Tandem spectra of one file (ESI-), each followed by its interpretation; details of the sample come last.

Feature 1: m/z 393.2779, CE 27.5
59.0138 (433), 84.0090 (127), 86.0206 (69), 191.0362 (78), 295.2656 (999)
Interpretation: Small ions: 84.0090 C3H2NO2-, 59.0138 C2H3O2-. Formula: undetermined. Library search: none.

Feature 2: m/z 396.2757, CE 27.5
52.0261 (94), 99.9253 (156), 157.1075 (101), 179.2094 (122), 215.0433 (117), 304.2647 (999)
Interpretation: Ranked ion formulas (unconfirmed): C22H38NO5-, score 0.33. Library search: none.

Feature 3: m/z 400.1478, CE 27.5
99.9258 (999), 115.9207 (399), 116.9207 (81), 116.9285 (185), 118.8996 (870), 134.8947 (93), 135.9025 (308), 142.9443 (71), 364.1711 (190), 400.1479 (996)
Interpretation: Probably not a sample metabolite as such: chromium adduct ion, CrC18H33O4Cl-. Confidence 0.57.

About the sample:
Source given for the study: Zea mays
MS platform: Q Exactive
Study: Reference metabolome of Zea mays, several tissues, redundant spectra removed
